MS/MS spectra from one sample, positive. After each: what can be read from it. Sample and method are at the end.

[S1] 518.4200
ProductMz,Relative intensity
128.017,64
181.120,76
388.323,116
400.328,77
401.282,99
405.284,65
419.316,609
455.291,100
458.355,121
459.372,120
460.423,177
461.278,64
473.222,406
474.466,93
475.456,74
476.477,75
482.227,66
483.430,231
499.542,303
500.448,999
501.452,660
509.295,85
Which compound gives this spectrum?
Tentative composition C32H56NO4+. This scan alone may not settle the call. Much of the strong signal is not assigned to this ion. Retention time: 4603 s.

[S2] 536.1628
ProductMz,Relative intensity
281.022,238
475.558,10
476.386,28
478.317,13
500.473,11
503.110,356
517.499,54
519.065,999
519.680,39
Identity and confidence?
Reads as siloxane background ion. This scan alone may not settle the call. Retention time: 4604 s.

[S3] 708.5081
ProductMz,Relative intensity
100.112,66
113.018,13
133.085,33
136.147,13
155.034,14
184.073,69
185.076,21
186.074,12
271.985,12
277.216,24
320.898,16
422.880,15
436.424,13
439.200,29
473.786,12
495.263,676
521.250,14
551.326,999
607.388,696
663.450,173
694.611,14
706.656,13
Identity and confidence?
Precursor loses C2H7N to 663.450. Low-mass fragments fit 100.112 C6H14N+. Retention time: 4607 s.

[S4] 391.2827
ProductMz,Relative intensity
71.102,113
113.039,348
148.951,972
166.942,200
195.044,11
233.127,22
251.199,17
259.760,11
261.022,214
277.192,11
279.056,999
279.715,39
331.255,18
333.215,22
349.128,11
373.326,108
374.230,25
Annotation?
Tentative composition C24H39O4+. This scan alone may not settle the call. Much of the strong signal is not assigned to this ion. Retention time: 4610 s.

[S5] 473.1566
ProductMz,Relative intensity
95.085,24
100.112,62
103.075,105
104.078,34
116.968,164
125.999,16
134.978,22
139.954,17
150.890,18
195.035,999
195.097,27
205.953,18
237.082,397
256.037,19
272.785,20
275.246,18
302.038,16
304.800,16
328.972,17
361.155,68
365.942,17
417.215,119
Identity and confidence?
Low-mass fragments fit 103.075 C5H11O2+, 100.112 C6H14N+. Retention time: 4611 s.

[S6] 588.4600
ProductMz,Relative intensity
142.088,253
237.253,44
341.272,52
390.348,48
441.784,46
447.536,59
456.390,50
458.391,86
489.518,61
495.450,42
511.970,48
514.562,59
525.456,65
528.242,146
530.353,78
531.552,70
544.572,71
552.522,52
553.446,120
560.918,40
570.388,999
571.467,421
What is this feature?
Tentative composition C36H62NO5+. Much of the strong signal is not assigned to this ion. Retention time: 4623 s.

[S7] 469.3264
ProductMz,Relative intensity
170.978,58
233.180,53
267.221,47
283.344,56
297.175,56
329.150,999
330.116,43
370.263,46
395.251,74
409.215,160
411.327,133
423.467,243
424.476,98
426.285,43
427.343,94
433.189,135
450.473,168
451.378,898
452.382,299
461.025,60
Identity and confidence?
Tentative composition C28H46NaO4+. Another ion of the same compound would help confirm this. Retention time: 4625 s.

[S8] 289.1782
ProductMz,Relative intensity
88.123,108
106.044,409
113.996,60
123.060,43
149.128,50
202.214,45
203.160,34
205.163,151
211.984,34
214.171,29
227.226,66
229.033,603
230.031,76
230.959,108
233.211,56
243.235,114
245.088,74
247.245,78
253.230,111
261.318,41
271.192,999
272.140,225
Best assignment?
Tentative composition C18H25O3+. This scan alone may not settle the call. Much of the strong signal is not assigned to this ion. Retention time: 4628 s.

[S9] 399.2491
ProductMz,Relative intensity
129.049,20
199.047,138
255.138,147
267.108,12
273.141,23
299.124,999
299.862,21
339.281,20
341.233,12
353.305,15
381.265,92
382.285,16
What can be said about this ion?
[M+H]+ of C18H39O7P, probably Tri(butoxyethyl)phosphate, CCCCOCCOP(=O)(OCCOCCCC)OCCOCCCC. Class: Organic phosphoric acids and derivatives. This scan alone may not settle the call. Retention time: 4629 s.
Annotated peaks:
- 299.124 C11H24O7P+
Ranked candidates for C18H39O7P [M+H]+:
- Tri(butoxyethyl)phosphate, CCCCOCCOP(=O)(OCCOCCCC)OCCOCCCC, p=0.85
- something else, p=0.15

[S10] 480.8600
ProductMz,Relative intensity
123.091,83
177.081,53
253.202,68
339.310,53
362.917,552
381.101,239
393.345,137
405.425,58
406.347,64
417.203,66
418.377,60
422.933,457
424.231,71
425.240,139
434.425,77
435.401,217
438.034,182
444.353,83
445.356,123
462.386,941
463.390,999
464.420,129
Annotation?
Reads as inorganic or metal-containing ion. This scan alone may not settle the call. Retention time: 4632 s.

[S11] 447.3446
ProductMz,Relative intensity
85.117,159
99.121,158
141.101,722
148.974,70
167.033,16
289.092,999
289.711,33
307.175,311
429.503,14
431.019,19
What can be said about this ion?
Tentative composition C28H47O4+. This scan alone may not settle the call. Much of the strong signal is not assigned to this ion. Retention time: 4633 s.

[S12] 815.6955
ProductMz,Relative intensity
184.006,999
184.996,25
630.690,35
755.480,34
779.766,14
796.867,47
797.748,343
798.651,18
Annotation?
Tentative composition C47H96N2O6P+. This scan alone may not settle the call. Retention time: 4635 s.

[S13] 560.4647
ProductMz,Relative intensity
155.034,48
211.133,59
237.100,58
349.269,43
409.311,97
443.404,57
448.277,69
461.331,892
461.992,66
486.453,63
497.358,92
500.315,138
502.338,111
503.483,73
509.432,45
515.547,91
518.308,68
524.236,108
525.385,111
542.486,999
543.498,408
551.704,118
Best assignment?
Tentative composition C35H62NO4+. This scan alone may not settle the call. Much of the strong signal is not assigned to this ion. Retention time: 4637 s.

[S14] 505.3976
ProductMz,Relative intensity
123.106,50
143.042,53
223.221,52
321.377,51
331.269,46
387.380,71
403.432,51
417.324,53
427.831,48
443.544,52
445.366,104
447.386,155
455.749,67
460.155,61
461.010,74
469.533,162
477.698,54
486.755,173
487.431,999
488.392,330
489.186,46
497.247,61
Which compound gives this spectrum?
Tentative composition C30H53N2O4+. This scan alone may not settle the call. Much of the strong signal is not assigned to this ion. Retention time: 4639 s.

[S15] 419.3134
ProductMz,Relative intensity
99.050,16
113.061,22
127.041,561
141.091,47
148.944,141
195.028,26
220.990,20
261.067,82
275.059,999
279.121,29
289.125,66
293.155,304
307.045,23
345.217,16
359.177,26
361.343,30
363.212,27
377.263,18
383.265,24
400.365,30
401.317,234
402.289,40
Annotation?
Composition C26H43O4+; not identified further. This scan alone may not settle the call. Much of the strong signal is not assigned to this ion. Retention time: 4647 s.

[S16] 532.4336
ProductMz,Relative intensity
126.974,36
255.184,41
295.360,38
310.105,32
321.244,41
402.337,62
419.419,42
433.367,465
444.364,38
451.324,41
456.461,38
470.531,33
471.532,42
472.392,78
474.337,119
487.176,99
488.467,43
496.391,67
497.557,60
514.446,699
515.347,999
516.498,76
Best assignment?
Tentative composition C33H58NO4+. This scan alone may not settle the call. Much of the strong signal is not assigned to this ion. Retention time: 4650 s.

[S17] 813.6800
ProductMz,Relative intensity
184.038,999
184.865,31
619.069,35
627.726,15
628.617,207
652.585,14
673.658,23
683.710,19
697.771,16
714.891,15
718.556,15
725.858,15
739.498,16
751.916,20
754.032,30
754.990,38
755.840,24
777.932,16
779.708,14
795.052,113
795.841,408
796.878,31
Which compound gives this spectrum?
Tentative composition C47H94N2O6P+. This scan alone may not settle the call. Retention time: 4653 s.
Annotated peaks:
- 184.038 C11H6NO2+

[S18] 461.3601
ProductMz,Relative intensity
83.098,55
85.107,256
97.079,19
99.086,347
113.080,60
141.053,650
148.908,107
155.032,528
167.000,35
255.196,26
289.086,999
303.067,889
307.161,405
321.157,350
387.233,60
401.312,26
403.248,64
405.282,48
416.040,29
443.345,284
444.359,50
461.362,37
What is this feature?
Composition C29H49O4+; not identified further. This scan alone may not settle the call. Much of the strong signal is not assigned to this ion. Retention time: 4656 s.

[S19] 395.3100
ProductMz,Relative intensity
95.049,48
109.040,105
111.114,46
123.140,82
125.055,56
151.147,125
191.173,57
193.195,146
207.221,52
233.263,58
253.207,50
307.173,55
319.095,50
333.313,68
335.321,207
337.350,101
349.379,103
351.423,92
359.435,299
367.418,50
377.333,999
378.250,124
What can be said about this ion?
Low-mass fragments fit 151.147 C11H19+, 109.040 C5H5N2O+. Retention time: 4664 s.

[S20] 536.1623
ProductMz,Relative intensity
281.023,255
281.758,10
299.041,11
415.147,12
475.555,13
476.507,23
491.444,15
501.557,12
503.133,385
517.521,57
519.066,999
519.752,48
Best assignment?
Reads as siloxane background ion. This scan alone may not settle the call. Retention time: 4666 s.

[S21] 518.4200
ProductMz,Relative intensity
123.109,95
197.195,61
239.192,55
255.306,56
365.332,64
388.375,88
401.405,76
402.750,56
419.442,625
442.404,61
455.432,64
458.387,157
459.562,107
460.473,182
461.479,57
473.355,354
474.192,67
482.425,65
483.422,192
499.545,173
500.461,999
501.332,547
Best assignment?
Tentative composition C32H56NO4+. This scan alone may not settle the call. Much of the strong signal is not assigned to this ion. Retention time: 4669 s.

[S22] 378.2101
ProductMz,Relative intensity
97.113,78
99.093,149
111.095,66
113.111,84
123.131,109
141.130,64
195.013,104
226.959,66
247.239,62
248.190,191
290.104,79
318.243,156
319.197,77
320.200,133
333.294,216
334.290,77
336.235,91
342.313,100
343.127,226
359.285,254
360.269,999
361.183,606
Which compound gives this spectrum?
Precursor loses NH3 to 361.183. Retention time: 4687 s.

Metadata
Organism or sample type: Mus musculus
Mass spectrometer: LTQ Orbitrap Velos
Material: lung
Method: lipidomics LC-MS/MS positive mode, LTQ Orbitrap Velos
Time: 1 days
Study: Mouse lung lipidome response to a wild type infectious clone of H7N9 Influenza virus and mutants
Keywords: omics, lipidomics, H7N9
MassIVE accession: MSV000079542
